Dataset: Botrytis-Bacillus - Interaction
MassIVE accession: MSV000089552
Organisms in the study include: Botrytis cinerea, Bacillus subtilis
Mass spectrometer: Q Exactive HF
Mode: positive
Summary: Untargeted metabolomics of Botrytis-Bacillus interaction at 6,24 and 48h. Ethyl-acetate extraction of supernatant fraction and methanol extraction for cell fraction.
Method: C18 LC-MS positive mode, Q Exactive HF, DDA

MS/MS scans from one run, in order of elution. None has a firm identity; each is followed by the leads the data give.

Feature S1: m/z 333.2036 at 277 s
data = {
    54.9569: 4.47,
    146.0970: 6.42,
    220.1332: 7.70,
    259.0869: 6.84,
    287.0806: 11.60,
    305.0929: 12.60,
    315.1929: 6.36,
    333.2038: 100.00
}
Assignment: The ion is C18H30NaO4+. Possibly formed in the source.

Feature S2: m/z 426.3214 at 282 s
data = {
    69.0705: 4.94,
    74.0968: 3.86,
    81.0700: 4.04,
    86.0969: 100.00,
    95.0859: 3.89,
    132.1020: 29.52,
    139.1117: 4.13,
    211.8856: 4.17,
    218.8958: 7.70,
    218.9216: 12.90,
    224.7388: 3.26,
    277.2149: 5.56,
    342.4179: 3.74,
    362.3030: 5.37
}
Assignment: Ion C24H44NO5+, likely [M+H]+ of C24H43NO5; structure open. Class: Carboxylic acids and derivatives.
Fragment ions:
- m/z 69.0705 C5H9+
- m/z 81.0700 C6H9+
- m/z 86.0969 C5H12N+
- m/z 132.1020 C6H14NO2+
- m/z 139.1117 C9H15O+

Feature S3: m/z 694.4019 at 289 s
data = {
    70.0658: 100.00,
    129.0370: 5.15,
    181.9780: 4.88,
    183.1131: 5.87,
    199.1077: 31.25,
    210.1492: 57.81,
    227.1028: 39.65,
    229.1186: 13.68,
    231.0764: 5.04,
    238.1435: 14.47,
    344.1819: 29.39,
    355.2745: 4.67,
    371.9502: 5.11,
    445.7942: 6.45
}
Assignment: By mass alone: 70.0658 C4H8N+. Commonly read as 70.0658 (proline immonium), though other structures fit.

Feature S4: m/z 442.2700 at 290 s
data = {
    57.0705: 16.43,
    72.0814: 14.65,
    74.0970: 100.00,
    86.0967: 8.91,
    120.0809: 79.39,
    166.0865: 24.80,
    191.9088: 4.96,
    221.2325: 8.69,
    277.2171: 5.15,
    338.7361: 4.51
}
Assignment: Candidate ion formulas, none certain: C25H36N3O4+ (score 0.87, explains 74%). Top candidate: [M+H]+ of C25H35N3O4. If C25H36N3O4+: fragments: 277.2171 C18H29O2+, 166.0865 C9H12NO2+, 120.0809 C8H10N+, 86.0967 C5H12N+, 74.0970 C4H12N+, 72.0814 C4H10N+, 57.0705 C4H9+.

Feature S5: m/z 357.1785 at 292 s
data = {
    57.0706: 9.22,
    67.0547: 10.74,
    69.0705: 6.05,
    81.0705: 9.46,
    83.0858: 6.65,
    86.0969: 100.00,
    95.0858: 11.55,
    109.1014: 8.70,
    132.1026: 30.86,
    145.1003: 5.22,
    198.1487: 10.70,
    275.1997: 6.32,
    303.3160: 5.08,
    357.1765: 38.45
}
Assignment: Ion C18H26N2NaO4+, likely [M+Na]+ of C18H26N2O4; structure open. Class: Carboxylic acids and derivatives. Another ion of the same compound would help confirm this.
Fragment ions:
- m/z 57.0706 C4H9+
- m/z 67.0547 C5H7+
- m/z 69.0705 C5H9+
- m/z 81.0705 C6H9+
- m/z 83.0858 C6H11+
- m/z 86.0969 C5H12N+
- m/z 95.0858 C7H11+
- m/z 109.1014 C8H13+
- m/z 132.1026 C6H14NO2+
- m/z 198.1487 C11H20NO2+
- m/z 357.1765 C18H26N2NaO4+ (precursor)

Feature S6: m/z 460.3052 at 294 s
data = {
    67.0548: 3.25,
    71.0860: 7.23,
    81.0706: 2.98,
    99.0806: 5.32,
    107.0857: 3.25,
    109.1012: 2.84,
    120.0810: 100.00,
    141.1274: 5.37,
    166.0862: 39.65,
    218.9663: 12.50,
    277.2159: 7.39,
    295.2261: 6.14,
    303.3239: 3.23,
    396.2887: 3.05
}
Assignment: Ion C27H42NO5+, likely [M+H]+ of C27H41NO5; structure open. Class: Carboxylic acids and derivatives.
Fragment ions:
- m/z 71.0860 C5H11+
- m/z 99.0806 C6H11O+
- m/z 120.0810 C8H10N+
- m/z 141.1274 C9H17O+
- m/z 166.0862 C9H12NO2+
- m/z 277.2159 C18H29O2+

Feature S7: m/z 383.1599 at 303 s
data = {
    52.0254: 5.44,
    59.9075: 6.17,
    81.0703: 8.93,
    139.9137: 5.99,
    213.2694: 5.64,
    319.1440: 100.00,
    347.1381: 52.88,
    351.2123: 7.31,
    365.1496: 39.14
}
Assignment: Best ion formula, uncertain: C21H23N2O5+.
Fragment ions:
- m/z 81.0703 C6H9+
- m/z 319.1440 C20H19N2O2+ (loss of CH2O2 + H2O)
- m/z 365.1496 C21H21N2O4+ (loss of H2O)

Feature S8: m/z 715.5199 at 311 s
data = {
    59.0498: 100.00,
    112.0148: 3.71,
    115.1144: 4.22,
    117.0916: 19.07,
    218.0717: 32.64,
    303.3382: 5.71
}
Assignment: [M+H]+ of C36H74O13; best candidate, uncertain: PPG (12), CC(O)COC(C)COC(C)COC(C)COC(C)COC(C)COC(C)COC(C)COC(C)COC(C)COC(C)COC(C)CO. Class: Organooxygen compounds.
Fragment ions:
- m/z 59.0498 C3H7O+
- m/z 117.0916 C6H13O2+
Possible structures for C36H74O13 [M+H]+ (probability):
- PPG (12), CC(O)COC(C)COC(C)COC(C)COC(C)COC(C)COC(C)COC(C)COC(C)COC(C)COC(C)COC(C)CO, p=57%
- COCCCOCCCOCC(CCOCCCOCCCO)(CCOCCCOCCCOCCCO)COCCCOCCCOC, p=3%
- something else, p=40%

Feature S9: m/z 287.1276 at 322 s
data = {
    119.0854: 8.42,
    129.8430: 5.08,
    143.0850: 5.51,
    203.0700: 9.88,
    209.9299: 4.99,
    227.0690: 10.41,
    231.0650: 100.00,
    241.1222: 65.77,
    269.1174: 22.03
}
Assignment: Ion C17H19O4+, likely [M+H]+ of C17H18O4; structure open.
Fragment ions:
- m/z 119.0854 C9H11+
- m/z 143.0850 C11H11+
- m/z 203.0700 C12H11O3+ (loss of C5H8O)
- m/z 231.0650 C13H11O4+ (loss of C4H8)
- m/z 241.1222 C16H17O2+ (loss of CH2O2)
- m/z 269.1174 C17H17O3+ (loss of H2O)

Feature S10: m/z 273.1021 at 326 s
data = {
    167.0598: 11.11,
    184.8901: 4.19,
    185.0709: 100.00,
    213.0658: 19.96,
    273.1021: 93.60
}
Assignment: [M+H]+ of C18H12N2O, probably phenyl(9H-pyrido[3,4-b]indol-1-yl)methanone, O=C(c1ccccc1)c1nccc2c1[nH]c1ccccc12.
Fragment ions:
- m/z 167.0598 C11H7N2+
- m/z 185.0709 C11H9N2O+ (loss of C7H4)
- m/z 273.1021 C18H13N2O+ (precursor)
Possible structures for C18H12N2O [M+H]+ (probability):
- phenyl(9H-pyrido[3,4-b]indol-1-yl)methanone, O=C(c1ccccc1)c1nccc2c1[nH]c1ccccc12, p=70%
- something else, p=30%

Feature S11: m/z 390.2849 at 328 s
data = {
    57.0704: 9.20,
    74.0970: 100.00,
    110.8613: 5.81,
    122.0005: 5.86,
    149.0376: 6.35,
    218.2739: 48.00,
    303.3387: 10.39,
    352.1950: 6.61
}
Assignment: Best ion formula, uncertain: C20H40NO6+. This scan alone may not settle the call.
Fragment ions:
- m/z 57.0704 C4H9+
- m/z 74.0970 C4H12N+

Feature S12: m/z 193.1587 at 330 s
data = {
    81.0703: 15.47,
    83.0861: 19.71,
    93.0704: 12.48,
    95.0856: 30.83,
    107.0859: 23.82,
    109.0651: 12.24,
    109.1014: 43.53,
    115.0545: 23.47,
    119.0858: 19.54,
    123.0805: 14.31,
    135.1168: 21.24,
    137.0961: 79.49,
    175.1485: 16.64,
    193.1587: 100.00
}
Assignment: Ion C13H21O+, likely [M+H]+ of C13H20O; structure open.
Fragment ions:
- m/z 81.0703 C6H9+
- m/z 83.0861 C6H11+
- m/z 93.0704 C7H9+
- m/z 95.0856 C7H11+ (loss of C6H10O)
- m/z 107.0859 C8H11+ (loss of C5H10O)
- m/z 109.0651 C7H9O+ (loss of C6H12)
- m/z 109.1014 C8H13+ (loss of C5H8O)
- m/z 119.0858 C9H11+ (loss of C4H10O)
- m/z 123.0805 C8H11O+ (loss of C5H10)
- m/z 135.1168 C10H15+ (loss of C3H6O)
- m/z 137.0961 C9H13O+ (loss of C4H8)
- m/z 175.1485 C13H19+ (loss of H2O)
- m/z 193.1587 C13H21O+ (precursor)
Possible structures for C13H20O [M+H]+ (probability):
- beta-ionone, CC(=O)C=CC1=C(C)CCCC1(C)C, p=29%
- 2-methyl-3-(2,6,6-trimethylcyclohex-2-en-1-yl)prop-2-enal, CC(C=O)=CC1C(C)=CCCC1(C)C, p=4%
- 3a,6-dimethyl-6a-propan-2-yl-3,4-dihydro-1H-pentalen-2-one, CC1=CCC2(C)CC(=O)CC12C(C)C, p=4%
- CC(C)=C1CCC2(C)CC(=O)CC12C, p=3%
- something else, p=60%

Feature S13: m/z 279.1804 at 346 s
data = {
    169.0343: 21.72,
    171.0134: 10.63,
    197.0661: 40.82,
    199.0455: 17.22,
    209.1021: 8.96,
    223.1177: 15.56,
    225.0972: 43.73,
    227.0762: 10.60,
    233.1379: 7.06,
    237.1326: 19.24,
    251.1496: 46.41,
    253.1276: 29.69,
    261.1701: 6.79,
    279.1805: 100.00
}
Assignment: Precursor loses H2O to 261.1701, C2H4 to 251.1496, C2H6O to 233.1379, C4H8 to 223.1177.

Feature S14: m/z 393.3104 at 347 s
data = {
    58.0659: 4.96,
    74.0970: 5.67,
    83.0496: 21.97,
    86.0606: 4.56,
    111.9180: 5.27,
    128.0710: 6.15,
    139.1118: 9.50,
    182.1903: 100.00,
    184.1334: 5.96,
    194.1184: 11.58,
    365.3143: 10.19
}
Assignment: Candidate ion formulas, none certain: C23H41N2O3+ (score 0.64, explains 80%). Top candidate: [M+H]+ of C23H40N2O3. If C23H41N2O3+: fragments: 194.1184 C11H16NO2+, 184.1334 C10H18NO2+, 182.1903 C12H24N+, 139.1118 C9H15O+, 128.0710 C6H10NO2+, 86.0606 C4H8NO+, 83.0496 C5H7O+, 74.0970 C4H12N+, 58.0659 C3H8N+.

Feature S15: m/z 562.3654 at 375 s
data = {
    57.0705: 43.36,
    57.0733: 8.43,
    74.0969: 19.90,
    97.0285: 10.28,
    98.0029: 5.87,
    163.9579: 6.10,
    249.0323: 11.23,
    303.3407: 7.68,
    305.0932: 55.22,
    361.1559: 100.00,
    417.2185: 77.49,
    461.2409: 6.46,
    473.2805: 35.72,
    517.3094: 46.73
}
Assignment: Precursor loses C2H7N to 517.3094. By mass alone: 97.0285 C5H5O2+, 74.0969 C4H12N+.

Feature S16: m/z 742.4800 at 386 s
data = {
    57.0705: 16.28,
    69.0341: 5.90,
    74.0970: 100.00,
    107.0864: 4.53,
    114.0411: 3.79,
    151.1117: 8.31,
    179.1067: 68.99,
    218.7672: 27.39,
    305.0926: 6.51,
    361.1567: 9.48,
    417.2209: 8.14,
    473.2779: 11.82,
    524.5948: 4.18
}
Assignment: By mass alone: 151.1117 C10H15O+, 74.0970 C4H12N+, 69.0341 C4H5O+.

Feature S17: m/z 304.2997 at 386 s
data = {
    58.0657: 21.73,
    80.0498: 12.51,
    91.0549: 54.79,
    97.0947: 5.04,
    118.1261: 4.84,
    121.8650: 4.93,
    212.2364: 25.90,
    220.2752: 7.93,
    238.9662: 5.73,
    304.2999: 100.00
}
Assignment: The ion is C21H38N+. Class: Benzene and substituted derivatives. This scan alone may not settle the call.
Fragment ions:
- m/z 58.0657 C3H8N+
- m/z 80.0498 C5H6N+
- m/z 91.0549 C7H7+
- m/z 304.2999 C21H38N+ (precursor)
